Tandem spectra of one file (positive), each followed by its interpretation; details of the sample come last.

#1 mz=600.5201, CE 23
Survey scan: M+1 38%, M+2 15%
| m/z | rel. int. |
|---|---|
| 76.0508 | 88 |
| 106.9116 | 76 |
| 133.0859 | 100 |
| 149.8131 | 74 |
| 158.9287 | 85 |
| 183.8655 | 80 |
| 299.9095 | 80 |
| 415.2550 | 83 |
Likely inorganic or metal-containing ion. Estimated probability 0.65. tR 1164 s.

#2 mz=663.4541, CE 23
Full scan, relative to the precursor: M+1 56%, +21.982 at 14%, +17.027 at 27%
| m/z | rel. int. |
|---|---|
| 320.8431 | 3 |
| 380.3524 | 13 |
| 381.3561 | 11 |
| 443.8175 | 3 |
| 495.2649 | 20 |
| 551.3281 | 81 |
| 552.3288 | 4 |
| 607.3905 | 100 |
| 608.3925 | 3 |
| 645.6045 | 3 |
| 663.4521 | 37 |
Likely Tris(2,4-di-tert-butylphenyl)phosphate, CC(C)(C)c1ccc(OP(=O)(Oc2ccc(C(C)(C)C)cc2C(C)(C)C)Oc2ccc(C(C)(C)C)cc2C(C)(C)C)c(C(C)(C)C)c1 (C42H63O4P, [M+H]+). Likely class: Organic phosphoric acids and derivatives. Estimated probability 0.78. tR 1165 s.
Assigned peaks: m/z 495.2649 C30H40O4P+; m/z 551.3281 C34H48O4P+; m/z 607.3905 C38H56O4P+; m/z 663.4521 precursor
Ranked candidates for C42H63O4P [M+H]+: Tris(2,4-di-tert-butylphenyl)phosphate, CC(C)(C)c1ccc(OP(=O)(Oc2ccc(C(C)(C)C)cc2C(C)(C)C)Oc2ccc(C(C)(C)C)cc2C(C)(C)C)c(C(C)(C)C)c1 (0.78); none of these (0.22)

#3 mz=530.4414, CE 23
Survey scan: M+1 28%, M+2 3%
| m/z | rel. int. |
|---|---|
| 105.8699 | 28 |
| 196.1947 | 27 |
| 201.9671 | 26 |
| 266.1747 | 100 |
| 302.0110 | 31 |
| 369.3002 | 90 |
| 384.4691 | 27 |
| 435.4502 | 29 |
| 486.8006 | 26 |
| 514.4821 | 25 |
Tentative composition C30H60NO6+. tR 1169 s.

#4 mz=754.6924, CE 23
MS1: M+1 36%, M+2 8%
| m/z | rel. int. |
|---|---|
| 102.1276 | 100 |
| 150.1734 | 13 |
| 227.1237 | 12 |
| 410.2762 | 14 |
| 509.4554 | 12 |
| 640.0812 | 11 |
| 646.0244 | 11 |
Tentative composition C46H92NO6+. Likely class: Glycerolipids. Estimated probability 0.82. tR 1164 s.
Assigned peaks: m/z 509.4554 C32H61O4+

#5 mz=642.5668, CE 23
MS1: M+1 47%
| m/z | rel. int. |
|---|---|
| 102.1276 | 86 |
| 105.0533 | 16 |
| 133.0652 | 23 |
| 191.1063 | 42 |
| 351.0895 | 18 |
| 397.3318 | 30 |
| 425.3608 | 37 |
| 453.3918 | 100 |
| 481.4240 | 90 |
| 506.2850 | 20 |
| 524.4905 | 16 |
Ion formula C38H76NO6+; adduct and structure open. Likely class: Glycerolipids. Estimated probability 1.00. tR 1171 s.
Assigned peaks: m/z 133.0652 C9H9O+; m/z 191.1063 C12H15O2+; m/z 397.3318 C24H45O4+; m/z 481.4240 C30H57O4+

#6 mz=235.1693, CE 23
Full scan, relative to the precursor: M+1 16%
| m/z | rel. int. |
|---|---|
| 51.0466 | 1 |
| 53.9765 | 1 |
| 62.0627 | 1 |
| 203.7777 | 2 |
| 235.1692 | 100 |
Tentative composition C15H23O2+. tR 1165 s.

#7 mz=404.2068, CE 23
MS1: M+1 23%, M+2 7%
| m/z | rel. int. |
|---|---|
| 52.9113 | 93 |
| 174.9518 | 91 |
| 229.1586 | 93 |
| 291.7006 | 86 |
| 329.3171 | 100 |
Tentative composition C22H30NO6+. Some main peaks are unassigned, so the spectrum may be mixed. tR 1166 s.

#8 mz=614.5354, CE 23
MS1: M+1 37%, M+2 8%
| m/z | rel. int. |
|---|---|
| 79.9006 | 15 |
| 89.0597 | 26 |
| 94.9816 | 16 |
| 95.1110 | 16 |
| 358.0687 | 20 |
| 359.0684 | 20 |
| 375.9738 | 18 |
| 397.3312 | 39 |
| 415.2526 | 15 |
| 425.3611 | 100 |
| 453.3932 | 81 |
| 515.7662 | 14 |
Ion formula C36H72NO6+; adduct and structure open. A better scan would help confirm this. tR 1167 s.

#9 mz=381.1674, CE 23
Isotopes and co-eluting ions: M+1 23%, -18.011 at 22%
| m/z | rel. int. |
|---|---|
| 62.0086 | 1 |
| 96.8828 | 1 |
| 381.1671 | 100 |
Tentative composition C21H26NaO5+. This ion alone may not settle the call. tR 1165 s.

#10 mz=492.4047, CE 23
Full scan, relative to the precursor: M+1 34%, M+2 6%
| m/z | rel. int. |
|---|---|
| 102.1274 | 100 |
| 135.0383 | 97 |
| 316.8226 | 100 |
Tentative composition C30H54NO4+. A better scan would help confirm this. tR 1173 s.

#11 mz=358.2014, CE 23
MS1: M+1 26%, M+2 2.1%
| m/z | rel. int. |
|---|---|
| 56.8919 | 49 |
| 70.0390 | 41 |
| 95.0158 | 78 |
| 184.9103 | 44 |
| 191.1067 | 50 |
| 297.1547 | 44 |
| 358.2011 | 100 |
Tentative composition C21H28NO4+. A better scan would help confirm this. tR 1167 s.

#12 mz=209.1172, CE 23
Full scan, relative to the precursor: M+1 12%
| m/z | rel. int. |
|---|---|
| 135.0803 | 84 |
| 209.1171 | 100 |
Ion C12H17O3+, likely [M+H]+ of C12H16O3; structure open. Estimated probability 0.84. tR 1167 s.
Assigned peaks: m/z 135.0803 C9H11O+; m/z 209.1171 precursor

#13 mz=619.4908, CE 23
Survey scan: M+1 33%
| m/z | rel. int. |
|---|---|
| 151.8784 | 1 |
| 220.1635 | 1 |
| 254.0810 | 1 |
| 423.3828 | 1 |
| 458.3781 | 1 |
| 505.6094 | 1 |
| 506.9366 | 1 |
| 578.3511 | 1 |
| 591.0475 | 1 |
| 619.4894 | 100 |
Ion formula C36H68NaO6+; adduct and structure open. This ion alone may not settle the call. tR 1166 s.

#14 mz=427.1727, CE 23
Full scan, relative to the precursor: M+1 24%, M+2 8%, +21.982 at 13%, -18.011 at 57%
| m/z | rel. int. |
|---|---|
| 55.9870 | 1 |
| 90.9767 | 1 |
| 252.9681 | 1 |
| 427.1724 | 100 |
Tentative composition C22H28NaO7+. This ion alone may not settle the call. tR 1167 s.

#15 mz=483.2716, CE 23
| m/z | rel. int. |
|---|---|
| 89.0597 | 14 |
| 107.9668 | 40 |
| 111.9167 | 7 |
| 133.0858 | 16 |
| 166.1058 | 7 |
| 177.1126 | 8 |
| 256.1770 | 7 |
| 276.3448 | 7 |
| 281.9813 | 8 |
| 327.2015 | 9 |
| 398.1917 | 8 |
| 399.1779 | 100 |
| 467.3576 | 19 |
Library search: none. Formula: undetermined. tR 1171 s.

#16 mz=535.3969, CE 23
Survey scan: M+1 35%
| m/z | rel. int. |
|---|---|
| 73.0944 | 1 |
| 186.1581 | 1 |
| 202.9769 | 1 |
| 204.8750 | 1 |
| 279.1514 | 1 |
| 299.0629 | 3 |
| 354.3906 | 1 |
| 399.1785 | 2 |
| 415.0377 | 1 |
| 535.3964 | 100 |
Tentative composition C30H56NaO6+. This ion alone may not settle the call. tR 1170 s.

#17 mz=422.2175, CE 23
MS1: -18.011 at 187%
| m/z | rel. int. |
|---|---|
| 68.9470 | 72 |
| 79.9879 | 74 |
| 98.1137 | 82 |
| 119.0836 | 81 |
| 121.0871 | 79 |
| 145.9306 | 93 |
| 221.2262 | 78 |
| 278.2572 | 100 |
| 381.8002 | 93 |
Tentative composition C22H32NO7+. A better scan would help confirm this. Some main peaks are unassigned, so the spectrum may be mixed. tR 1170 s.

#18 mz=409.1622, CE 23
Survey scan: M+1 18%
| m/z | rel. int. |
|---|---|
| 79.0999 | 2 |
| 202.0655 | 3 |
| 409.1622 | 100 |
Ion formula C22H26NaO6+; adduct and structure open. This ion alone may not settle the call. tR 1168 s.

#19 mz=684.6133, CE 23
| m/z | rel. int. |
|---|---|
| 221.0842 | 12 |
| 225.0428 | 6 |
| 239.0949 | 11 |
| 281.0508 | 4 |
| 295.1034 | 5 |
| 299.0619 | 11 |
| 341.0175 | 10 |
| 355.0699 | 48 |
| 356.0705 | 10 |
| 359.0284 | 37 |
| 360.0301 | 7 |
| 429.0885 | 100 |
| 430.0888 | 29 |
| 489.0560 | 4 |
Likely siloxane background ion. Estimated probability 0.95. The spectrum may be mixed. tR 1166 s.

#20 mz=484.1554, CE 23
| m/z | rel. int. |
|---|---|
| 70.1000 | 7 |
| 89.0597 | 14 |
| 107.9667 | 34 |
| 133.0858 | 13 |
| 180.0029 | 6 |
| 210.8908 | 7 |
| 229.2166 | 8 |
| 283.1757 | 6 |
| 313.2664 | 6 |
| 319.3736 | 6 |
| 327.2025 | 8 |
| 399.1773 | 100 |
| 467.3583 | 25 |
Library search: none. Formula: undetermined. The spectrum may be mixed. tR 1171 s.

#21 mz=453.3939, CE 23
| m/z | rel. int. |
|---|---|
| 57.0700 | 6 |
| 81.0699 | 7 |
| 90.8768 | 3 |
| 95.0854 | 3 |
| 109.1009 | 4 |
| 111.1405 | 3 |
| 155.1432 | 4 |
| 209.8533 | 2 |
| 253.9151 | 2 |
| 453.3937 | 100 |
Tentative composition C28H53O4+. Estimated probability 0.71. The spectrum may be mixed. tR 1164 s.
Assigned peaks: m/z 57.0700 C4H9+; m/z 81.0699 C6H9+; m/z 95.0854 C7H11+; m/z 109.1009 C8H13+; m/z 155.1432 C10H19O+; m/z 453.3937 precursor

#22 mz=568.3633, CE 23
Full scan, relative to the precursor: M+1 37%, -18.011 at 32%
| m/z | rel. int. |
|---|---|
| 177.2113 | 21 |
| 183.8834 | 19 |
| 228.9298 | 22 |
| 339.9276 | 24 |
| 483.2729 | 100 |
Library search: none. Candidate ion formulas, none certain: C34H50NO6+, score 0.20. tR 1170 s.

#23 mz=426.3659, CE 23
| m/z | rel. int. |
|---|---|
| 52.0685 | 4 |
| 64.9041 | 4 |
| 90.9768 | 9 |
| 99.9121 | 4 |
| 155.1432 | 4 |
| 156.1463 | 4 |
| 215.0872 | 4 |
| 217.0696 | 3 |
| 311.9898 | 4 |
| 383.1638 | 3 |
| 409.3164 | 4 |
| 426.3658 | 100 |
Ion formula C26H49O4+; adduct and structure open. What was isolated is the M+1 isotope of that ion. tR 1168 s.

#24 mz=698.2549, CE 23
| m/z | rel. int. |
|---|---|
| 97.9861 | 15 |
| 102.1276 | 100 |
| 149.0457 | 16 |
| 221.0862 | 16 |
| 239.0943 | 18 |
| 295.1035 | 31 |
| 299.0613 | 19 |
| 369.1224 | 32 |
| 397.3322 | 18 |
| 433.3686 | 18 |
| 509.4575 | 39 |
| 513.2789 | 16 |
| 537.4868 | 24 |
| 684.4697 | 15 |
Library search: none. Formula: undetermined. The spectrum may be mixed. tR 1171 s.

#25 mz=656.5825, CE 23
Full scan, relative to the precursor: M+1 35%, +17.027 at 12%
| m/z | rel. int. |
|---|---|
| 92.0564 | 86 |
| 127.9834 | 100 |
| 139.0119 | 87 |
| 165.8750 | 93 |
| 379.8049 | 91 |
Ion formula C39H78NO6+; adduct and structure open. A better scan would help confirm this. Some main peaks are unassigned, so the spectrum may be mixed. tR 1167 s.

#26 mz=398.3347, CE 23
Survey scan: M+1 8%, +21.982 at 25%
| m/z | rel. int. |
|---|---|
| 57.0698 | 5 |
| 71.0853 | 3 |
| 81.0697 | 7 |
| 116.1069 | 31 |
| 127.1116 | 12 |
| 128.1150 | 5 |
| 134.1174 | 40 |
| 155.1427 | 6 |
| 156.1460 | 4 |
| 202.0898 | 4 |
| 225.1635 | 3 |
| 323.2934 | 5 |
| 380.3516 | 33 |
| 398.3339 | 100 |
Ion formula C24H45O4+; adduct and structure open. What was isolated is the M+1 isotope of that ion. tR 1172 s.

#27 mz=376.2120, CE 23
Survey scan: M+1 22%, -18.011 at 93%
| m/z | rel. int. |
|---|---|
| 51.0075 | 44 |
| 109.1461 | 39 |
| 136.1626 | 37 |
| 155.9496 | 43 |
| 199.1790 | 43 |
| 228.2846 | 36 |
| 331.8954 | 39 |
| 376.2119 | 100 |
Tentative composition C21H30NO5+. A better scan would help confirm this. Some main peaks are unassigned, so the spectrum may be mixed. tR 1169 s.

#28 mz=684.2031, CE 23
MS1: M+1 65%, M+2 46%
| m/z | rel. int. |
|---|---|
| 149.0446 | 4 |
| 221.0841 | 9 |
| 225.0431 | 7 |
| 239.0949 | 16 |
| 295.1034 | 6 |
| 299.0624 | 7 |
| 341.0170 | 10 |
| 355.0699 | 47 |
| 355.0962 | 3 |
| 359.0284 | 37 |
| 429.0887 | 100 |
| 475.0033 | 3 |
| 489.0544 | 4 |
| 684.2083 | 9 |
Likely siloxane background ion. Estimated probability 0.95. tR 1164 s.

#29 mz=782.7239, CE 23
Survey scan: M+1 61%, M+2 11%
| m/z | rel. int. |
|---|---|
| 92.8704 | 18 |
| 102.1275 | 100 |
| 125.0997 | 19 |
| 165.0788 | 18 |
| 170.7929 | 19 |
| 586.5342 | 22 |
Tentative composition C48H96NO6+. Estimated probability 0.51. tR 1170 s.
Assigned peaks: m/z 165.0788 C9H11NO2+•

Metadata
Source: Homo sapiens
MS platform: Thermo Orbitrap Exploris 240
Preparation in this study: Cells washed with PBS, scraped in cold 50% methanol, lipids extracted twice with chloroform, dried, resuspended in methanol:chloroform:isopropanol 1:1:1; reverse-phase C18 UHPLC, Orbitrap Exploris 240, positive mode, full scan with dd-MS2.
Time: 48 hours post infection
Material: cultured fibroblast cells
Treatment: mock infection
Strain: HFF-hTERT fibroblasts
This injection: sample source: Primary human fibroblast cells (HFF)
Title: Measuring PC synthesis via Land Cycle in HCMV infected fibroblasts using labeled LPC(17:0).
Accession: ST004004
